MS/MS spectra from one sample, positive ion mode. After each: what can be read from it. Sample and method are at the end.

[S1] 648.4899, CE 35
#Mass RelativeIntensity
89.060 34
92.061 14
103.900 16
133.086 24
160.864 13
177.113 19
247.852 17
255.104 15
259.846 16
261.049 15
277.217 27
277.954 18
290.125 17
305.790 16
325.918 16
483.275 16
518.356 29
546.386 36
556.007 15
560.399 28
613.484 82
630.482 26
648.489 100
Low-mass fragments fit 89.060 C4H9O2+. Commonly read as 89.060 (polyethylene glycol unit), though other structures fit. No formula scored well. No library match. Retention time: 5.2 min.

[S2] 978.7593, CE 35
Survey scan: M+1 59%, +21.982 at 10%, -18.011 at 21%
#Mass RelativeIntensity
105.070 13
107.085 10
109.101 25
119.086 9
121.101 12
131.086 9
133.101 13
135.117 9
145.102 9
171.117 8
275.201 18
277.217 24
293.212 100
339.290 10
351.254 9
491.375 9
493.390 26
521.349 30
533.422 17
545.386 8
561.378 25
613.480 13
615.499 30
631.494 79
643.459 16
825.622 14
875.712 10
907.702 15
Low-mass fragments fit 171.117 C13H15+, 145.102 C11H13+, 131.086 C10H11+, 119.086 C9H11+, 109.101 C8H13+, 107.085 C8H11+, 105.070 C8H9+. No formula scored well. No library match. Retention time: 5.2 min.

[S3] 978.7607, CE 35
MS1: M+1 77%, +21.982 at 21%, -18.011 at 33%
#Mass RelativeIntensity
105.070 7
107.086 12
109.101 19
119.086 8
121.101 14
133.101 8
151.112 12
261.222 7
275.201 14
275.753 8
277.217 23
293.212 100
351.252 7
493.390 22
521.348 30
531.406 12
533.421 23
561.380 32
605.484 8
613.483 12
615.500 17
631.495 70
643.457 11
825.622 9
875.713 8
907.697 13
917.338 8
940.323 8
Low-mass fragments fit 151.112 C10H15O+, 119.086 C9H11+, 109.101 C8H13+, 107.086 C8H11+, 105.070 C8H9+. No formula scored well. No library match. Retention time: 5.2 min.

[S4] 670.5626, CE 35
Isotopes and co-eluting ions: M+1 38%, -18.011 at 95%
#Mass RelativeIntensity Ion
81.070 31 C6H9+
85.102 19 C6H13+
89.060 99
89.861 13
95.086 21 C7H11+
107.086 18 C8H11+
109.101 28 C8H13+
121.101 16
133.086 62
135.117 17
177.113 23
189.038 15
279.232 21 C18H31O2+
283.263 21 C18H35O2+
313.274 32 C19H37O3+
339.290 100 C21H39O3+
341.306 30 C21H41O3+
351.253 16 C21H35O4+
353.270 35 C21H37O4+
355.071 17
404.676 16
438.738 13
479.380 15
507.399 20
535.435 20
544.506 14
617.515 67 C39H69O5+ loss of 2 H2O + NH3
635.523 38 C39H71O6+ loss of H2O + NH3
C39H76NO7+; most likely C39H72O7 as [M+NH4]+. No structure assigned. Confidence 0.89. Retention time: 5.1 min.

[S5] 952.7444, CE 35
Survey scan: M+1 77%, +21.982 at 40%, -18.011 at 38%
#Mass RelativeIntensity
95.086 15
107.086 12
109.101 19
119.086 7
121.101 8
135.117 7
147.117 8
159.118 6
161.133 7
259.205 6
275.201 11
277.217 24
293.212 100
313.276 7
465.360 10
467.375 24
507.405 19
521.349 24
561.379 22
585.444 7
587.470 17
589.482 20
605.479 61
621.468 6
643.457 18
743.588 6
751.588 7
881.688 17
Low-mass fragments fit 161.133 C12H17+, 147.117 C11H15+, 119.086 C9H11+, 109.101 C8H13+, 107.086 C8H11+, 95.086 C7H11+. No formula scored well. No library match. Retention time: 5.2 min.

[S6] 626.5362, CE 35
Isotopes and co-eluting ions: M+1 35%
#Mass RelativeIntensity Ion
81.070 16 C6H9+
85.101 8 C6H13+
87.044 12 C4H7O2+
89.060 36
93.070 7 C7H9+
95.086 19 C7H11+
97.101 7 C7H13+
108.893 7
109.101 16 C8H13+
121.101 9
133.086 21
135.117 9
177.112 15
285.242 8 C17H33O3+
301.094 8
309.243 12 C19H33O3+
311.259 33 C19H35O3+
313.275 11 C22H35N+•
325.237 17 C19H33O4+
337.273 11 C21H37O3+
339.290 27 C21H39O3+
349.967 8
490.198 6
499.449 8 C34H59O2+
563.468 92 C35H63O5+ loss of C2H9NO
573.489 100 C37H65O4+ loss of 2 H2O + NH3
591.497 33 C37H67O5+ loss of H2O + NH3
615.656 6
C37H72NO6+; most likely C37H68O6 as [M+NH4]+. No structure assigned. Confidence 0.95. Retention time: 5.1 min.

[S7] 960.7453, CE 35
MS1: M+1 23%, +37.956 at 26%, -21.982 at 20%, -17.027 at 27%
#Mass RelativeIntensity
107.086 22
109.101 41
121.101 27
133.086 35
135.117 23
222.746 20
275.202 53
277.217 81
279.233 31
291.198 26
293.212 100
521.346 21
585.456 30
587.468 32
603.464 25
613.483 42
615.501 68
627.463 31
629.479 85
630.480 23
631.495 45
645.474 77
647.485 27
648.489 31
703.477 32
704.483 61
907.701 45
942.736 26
Mass differences fit H2O to 942.736. Low-mass fragments fit 109.101 C8H13+, 107.086 C8H11+. No formula scored well. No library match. Retention time: 5.2 min.

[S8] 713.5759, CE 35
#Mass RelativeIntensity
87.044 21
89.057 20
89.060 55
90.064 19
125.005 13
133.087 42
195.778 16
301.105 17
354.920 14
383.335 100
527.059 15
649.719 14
Low-mass fragments fit 89.060 C4H9O2+, 87.044 C4H7O2+. Commonly read as 89.060 (polyethylene glycol unit), though other structures fit. No formula scored well. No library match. Retention time: 5.2 min.

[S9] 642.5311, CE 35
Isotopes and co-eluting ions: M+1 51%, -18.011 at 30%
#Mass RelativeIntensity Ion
79.054 6 C6H7+
81.070 19 C6H9+
83.085 13 C6H11+
87.044 8 C4H7O2+
89.060 35
91.054 9 C7H7+
93.070 11 C7H9+
95.085 33 C7H11+
97.101 12 C7H13+
103.039 6 C4H7O3+
107.085 8 C8H11+
109.101 12 C8H13+
121.101 8
133.086 15
135.117 6
177.112 8
309.243 22 C19H33O3+
311.258 40 C19H35O3+
313.274 7 C19H37O3+
337.274 17 C21H37O3+
339.290 40 C21H39O3+
451.344 7
465.358 24
493.390 19
507.405 13
573.489 100
591.500 14
642.525 5 precursor
Best ion formula, uncertain: C37H72NO7+. Confidence 0.56. Retention time: 5.1 min.

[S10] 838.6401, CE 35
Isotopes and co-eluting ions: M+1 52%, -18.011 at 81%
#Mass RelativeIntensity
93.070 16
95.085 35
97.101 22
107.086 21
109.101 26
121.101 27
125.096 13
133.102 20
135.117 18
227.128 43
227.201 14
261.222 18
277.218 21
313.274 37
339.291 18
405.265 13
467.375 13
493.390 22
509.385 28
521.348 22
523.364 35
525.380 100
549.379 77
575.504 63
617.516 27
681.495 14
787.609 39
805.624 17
Low-mass fragments fit 125.096 C8H13O+, 109.101 C8H13+, 107.086 C8H11+, 97.101 C7H13+, 95.085 C7H11+, 93.070 C7H9+. No formula scored well. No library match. Retention time: 5.2 min.

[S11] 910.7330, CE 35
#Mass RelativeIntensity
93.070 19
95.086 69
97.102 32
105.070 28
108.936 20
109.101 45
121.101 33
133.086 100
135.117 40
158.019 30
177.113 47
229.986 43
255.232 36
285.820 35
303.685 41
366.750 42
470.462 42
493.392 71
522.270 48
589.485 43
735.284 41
Low-mass fragments fit 109.101 C8H13+, 105.070 C8H9+, 97.102 C7H13+, 95.086 C7H11+, 93.070 C7H9+. No formula scored well. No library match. The spectrum may be mixed. Retention time: 5.1 min.

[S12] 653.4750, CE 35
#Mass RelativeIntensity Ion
87.044 5 C4H7O2+
89.060 11
93.052 4
133.086 8
153.968 4
177.112 6
203.107 3 C13H15O2+
205.211 3
259.170 7 C17H23O2+
317.209 7 C18H30NaO3+
339.290 7 C21H39O3+
590.487 21
600.508 6
618.517 7
653.477 100 precursor
Best ion formula, uncertain: C39H66NaO6+. Another ion of the same compound would help confirm this. Confidence 0.88. The spectrum may be mixed. Retention time: 5.1 min.

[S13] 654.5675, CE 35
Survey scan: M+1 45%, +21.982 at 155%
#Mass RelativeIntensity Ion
81.070 18 C6H9+
83.085 20 C6H11+
87.044 12 C4H7O2+
89.060 39
95.086 18 C7H11+
109.101 16 C8H13+
133.086 27
311.259 37 C19H35O3+
311.294 15 C20H39O2+
313.273 16 C19H37O3+
335.259 15 C21H35O3+
337.275 22 C21H37O3+
339.290 28 C21H39O3+
406.730 13
573.489 100 C37H65O4+ loss of C2H11NO2
591.496 37 C37H67O5+ loss of C2H9NO
593.972 13
604.727 15
C39H76NO6+; most likely C39H72O6 as [M+NH4]+. No structure assigned. Class: Glycerolipids. Confidence 0.86. Retention time: 5.2 min.

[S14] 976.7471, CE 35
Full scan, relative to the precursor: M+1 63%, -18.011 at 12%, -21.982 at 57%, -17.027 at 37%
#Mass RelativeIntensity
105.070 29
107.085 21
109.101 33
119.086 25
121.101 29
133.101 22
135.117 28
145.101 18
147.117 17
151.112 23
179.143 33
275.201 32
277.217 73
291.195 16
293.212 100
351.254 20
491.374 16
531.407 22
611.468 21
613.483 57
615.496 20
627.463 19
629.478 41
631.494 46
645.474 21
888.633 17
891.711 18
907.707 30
Low-mass fragments fit 151.112 C10H15O+, 147.117 C11H15+, 145.101 C11H13+, 119.086 C9H11+, 109.101 C8H13+, 107.085 C8H11+, 105.070 C8H9+. No formula scored well. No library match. Retention time: 5.1 min.

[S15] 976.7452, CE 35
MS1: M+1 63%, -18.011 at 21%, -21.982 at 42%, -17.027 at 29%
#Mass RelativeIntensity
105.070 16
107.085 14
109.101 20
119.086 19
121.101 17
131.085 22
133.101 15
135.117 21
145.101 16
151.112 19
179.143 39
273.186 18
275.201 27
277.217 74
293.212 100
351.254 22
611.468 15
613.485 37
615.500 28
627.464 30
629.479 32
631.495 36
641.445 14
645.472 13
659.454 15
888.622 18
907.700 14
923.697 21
Low-mass fragments fit 151.112 C10H15O+, 145.101 C11H13+, 131.085 C10H11+, 119.086 C9H11+, 109.101 C8H13+, 107.085 C8H11+, 105.070 C8H9+. No formula scored well. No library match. Retention time: 5.2 min.

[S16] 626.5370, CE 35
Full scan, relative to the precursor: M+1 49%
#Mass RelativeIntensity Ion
81.070 16 C6H9+
83.086 10 C6H11+
85.101 6 C6H13+
87.044 7 C4H7O2+
89.060 28
93.070 7 C7H9+
95.086 18 C7H11+
97.101 9 C7H13+
109.101 14 C8H13+
121.101 10
123.117 7 C9H15+
133.086 18
133.101 8
135.117 15
177.113 8
261.222 6 C18H29O+
263.238 7 C18H31O+
279.232 8 C18H31O2+
285.243 16 C17H33O3+
309.243 7 C19H33O3+
311.259 58 C19H35O3+
313.274 12 C19H37O3+
337.275 31 C21H37O3+
339.290 13 C21H39O3+
499.452 6 C34H59O2+
563.468 67 C35H63O5+ loss of C2H9NO
573.489 100 C37H65O4+ loss of 2 H2O + NH3
591.498 38 C37H67O5+ loss of H2O + NH3
C37H72NO6+; most likely C37H68O6 as [M+NH4]+. No structure assigned. Confidence 0.96. Retention time: 5.2 min.

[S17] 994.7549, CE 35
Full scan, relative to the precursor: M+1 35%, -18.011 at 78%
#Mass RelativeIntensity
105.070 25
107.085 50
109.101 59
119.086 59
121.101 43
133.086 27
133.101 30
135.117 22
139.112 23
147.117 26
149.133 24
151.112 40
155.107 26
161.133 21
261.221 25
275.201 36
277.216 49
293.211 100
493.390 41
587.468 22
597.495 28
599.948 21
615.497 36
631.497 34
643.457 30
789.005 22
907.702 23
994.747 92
Low-mass fragments fit 161.133 C12H17+, 155.107 C9H15O2+, 151.112 C10H15O+, 149.133 C11H17+, 147.117 C11H15+, 139.112 C9H15O+, 119.086 C9H11+, 109.101 C8H13+, 107.085 C8H11+, 105.070 C8H9+. No formula scored well. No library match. Retention time: 5.2 min.

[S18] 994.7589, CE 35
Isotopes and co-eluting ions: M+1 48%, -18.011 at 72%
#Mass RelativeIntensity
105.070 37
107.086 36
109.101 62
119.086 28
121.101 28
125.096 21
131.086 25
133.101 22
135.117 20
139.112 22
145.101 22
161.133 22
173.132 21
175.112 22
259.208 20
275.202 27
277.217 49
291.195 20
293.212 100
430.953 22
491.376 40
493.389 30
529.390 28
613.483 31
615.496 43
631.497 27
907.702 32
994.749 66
Low-mass fragments fit 173.132 C13H17+, 161.133 C12H17+, 145.101 C11H13+, 139.112 C9H15O+, 131.086 C10H11+, 125.096 C8H13O+, 119.086 C9H11+, 109.101 C8H13+, 107.086 C8H11+, 105.070 C8H9+. No formula scored well. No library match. Retention time: 5.1 min.

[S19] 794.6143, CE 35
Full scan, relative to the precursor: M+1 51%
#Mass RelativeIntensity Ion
93.070 16 C7H9+
95.086 23 C7H11+
97.101 15 C7H13+
107.086 17 C8H11+
109.101 40 C8H13+
121.101 19
125.096 15 C8H13O+
135.117 16
227.128 33 C12H19O4+
243.211 15 C18H27+
259.207 15 C18H27O+
261.222 31 C18H29O+
277.217 39 C18H29O2+
293.212 100 C18H29O3+
465.359 66 C28H49O5+
467.374 50 C28H51O5+
481.354 31 C28H49O6+
489.361 24
505.355 32 C30H49O6+
521.349 70 C30H49O7+
571.474 23 C37H63O4+
587.470 35 C37H63O5+
589.483 15 C37H65O5+
605.479 38 C37H65O6+
741.570 20
759.578 23 C46H79O8+ loss of H2O + NH3
776.606 19 C46H82NO8+ loss of H2O
794.625 17
Best ion formula, uncertain: C46H84NO9+. Another ion of the same compound would help confirm this. Confidence 0.69. Retention time: 5.2 min.

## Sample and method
Sample origin: Homo sapiens
Mass spectrometer: Obitrap ID-X Tribrid
Study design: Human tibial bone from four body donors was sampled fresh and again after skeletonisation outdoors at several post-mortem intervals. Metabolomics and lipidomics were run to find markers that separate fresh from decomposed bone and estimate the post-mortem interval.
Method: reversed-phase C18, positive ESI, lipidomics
Decomposition stage: Fresh
Material: tibial bone
Time: 2-10 days (fresh, pre-placement)
Clinical group: deceased body donor
Study: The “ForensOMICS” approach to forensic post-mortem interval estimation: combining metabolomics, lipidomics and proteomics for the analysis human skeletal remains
